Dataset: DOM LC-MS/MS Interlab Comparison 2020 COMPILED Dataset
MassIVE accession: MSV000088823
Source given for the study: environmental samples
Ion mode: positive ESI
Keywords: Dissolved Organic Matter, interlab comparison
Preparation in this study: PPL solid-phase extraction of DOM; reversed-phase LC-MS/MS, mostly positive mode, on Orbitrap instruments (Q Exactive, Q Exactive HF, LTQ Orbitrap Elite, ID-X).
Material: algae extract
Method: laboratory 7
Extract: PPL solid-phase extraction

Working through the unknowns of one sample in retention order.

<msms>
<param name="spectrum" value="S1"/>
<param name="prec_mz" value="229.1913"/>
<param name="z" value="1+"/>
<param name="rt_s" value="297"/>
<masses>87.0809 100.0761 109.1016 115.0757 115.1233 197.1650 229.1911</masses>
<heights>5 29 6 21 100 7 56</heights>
<label>"C5H11O+" "C5H10NO+" "C8H13+" "C6H11O2+" "C6H15N2+" "C11H21N2O+" "precursor"</label>
</msms>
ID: C12H25N2O2+; most likely C12H24N2O2 as [M+H]+. No structure assigned.

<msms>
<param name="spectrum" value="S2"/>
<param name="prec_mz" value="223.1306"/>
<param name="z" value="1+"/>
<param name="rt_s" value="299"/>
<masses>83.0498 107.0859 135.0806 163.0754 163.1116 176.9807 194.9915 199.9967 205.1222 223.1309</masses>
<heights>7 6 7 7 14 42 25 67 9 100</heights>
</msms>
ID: Fragments with one fitting formula: 83.0498 C5H7O+. No formula scored well. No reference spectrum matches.

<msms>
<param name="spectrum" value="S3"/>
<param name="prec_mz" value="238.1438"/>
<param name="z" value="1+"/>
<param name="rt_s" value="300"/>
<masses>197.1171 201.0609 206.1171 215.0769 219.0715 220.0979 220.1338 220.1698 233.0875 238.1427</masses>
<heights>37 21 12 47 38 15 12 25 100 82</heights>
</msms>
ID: Mass differences fit H2O to 220.1338, CH4O to 206.1171. No formula scored well. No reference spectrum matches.

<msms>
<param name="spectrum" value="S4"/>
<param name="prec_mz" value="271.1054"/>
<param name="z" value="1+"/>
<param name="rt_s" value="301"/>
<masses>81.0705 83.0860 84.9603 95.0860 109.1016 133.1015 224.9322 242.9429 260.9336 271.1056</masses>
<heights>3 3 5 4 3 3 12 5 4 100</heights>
<label>"C6H9+" "C6H11+" "" "C7H11+" "C8H13+" "C10H13+" "" "" "" "precursor"</label>
</msms>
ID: C13H16N2NaO3+; most likely C13H16N2O3 as [M+Na]+. No structure assigned. Another ion of the same compound would help confirm this.

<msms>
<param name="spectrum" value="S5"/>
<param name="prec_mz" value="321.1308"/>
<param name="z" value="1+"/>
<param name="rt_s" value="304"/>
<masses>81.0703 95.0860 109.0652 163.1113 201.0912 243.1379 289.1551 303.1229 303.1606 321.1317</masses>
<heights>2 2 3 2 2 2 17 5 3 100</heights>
<label>"C6H9+" "C7H11+" "C7H9O+" "C11H15O+" "C13H13O2+" "" "" "" "" "precursor"</label>
</msms>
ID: Tentative composition C15H22NaO6+.

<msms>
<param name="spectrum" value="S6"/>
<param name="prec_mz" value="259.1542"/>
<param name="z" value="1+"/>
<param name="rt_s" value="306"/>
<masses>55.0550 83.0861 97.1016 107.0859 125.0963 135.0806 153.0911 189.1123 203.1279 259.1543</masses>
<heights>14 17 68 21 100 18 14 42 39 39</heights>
<label>"C4H7+" "C6H11+" "C7H13+" "C8H11+" "C8H13O+" "C9H11O+" "C9H13O2+" "C9H17O4+" "C10H19O4+" "precursor"</label>
</msms>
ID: C13H23O5+; most likely C13H22O5 as [M+H]+. No structure assigned.
Structure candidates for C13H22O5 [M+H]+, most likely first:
COC(=O)CCCCCCCC(=O)OCC1CO1 (in silico), p=0.05
9-[(3-methyloxiran-2-yl)methoxy]-9-oxononanoic acid, CC1OC1COC(=O)CCCCCCCC(=O)O, p=0.04
10-(oxiran-2-ylmethoxy)-10-oxodecanoic acid, O=C(O)CCCCCCCCC(=O)OCC1CO1, p=0.03
something else, p=0.88

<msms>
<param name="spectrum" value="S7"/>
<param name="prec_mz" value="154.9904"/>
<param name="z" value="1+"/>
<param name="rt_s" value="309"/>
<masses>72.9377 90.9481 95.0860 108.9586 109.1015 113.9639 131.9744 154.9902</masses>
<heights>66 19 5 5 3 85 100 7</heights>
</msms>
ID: Reads as inorganic or metal-containing ion.

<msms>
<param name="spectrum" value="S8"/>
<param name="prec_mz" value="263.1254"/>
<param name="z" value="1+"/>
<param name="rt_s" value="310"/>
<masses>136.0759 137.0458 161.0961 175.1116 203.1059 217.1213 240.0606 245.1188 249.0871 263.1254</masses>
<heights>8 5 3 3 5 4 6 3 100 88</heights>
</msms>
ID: Fragments with one fitting formula: 137.0458 C5H5N4O+. No formula scored well. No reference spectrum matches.

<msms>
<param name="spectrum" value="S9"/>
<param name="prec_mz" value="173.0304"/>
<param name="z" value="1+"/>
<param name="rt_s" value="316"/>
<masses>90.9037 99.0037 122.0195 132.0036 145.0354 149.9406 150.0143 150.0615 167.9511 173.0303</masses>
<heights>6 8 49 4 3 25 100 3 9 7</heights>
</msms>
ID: Reads as inorganic or metal-containing ion. This scan alone may not settle the call.

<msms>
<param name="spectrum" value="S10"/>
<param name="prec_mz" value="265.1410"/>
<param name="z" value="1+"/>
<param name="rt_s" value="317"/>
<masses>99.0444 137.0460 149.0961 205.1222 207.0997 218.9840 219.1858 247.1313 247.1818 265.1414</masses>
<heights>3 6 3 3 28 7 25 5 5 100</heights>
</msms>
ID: The ion is C13H22NaO4+. Another ion of the same compound would help confirm this.

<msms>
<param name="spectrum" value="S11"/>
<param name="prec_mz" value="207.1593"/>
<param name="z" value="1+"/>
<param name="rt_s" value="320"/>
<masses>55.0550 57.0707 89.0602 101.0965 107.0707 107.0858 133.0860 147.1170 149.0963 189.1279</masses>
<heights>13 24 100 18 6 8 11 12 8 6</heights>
<label>"C4H7+" "C4H9+" "C4H9O2+" "C6H13O+" "C4H11O3+" "C8H11+" "C6H13O3+" "" "" ""</label>
</msms>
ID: [M+H]+ of C10H22O4, probably Triethylene glycol monobutyl ether, CCCCOCCOCCOCCO. Class: Organooxygen compounds.
Structure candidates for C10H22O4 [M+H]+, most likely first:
Triethylene glycol monobutyl ether, CCCCOCCOCCOCCO, p=0.84
something else, p=0.16

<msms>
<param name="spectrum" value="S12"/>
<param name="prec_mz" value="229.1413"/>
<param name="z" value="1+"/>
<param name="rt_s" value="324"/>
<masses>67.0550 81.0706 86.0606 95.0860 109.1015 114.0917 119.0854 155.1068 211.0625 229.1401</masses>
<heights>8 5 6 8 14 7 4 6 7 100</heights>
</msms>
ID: Fragments with one fitting formula: 155.1068 C9H15O2+. No formula scored well. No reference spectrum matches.

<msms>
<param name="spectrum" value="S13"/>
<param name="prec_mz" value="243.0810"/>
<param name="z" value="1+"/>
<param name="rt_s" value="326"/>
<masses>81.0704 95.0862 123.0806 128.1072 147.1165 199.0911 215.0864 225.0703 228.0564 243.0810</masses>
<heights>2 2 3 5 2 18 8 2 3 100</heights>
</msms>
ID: Mass differences fit H2O to 225.0703, CO to 215.0864, CO2 to 199.0911. Fragments with one fitting formula: 128.1072 C7H14NO+, 123.0806 C8H11O+, 95.0862 C7H11+, 81.0704 C6H9+. No formula scored well. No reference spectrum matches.

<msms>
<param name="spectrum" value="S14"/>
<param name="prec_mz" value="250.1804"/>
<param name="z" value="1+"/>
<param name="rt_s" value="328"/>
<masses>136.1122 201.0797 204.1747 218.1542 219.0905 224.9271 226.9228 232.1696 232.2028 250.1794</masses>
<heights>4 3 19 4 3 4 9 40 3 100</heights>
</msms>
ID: Mass differences fit H2O to 232.1696, CH4O to 218.1542, CH2O2 to 204.1747. Ranked ion formulas (unconfirmed): C15H24NO2+, score 0.94. If right, neutral C15H23NO2, [M+H]+. Assuming C15H24NO2+: peaks explained: 232.1696 C15H22NO+, 218.1542 C14H20NO+, 204.1747 C14H22N+, 136.1122 C9H14N+. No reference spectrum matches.

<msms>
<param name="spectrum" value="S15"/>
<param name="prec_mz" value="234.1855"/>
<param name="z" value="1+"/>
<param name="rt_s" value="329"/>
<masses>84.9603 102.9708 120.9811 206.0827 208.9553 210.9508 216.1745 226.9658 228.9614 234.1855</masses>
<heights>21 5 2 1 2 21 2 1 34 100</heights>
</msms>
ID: Tentative composition C15H24NO+. Another ion of the same compound would help confirm this.
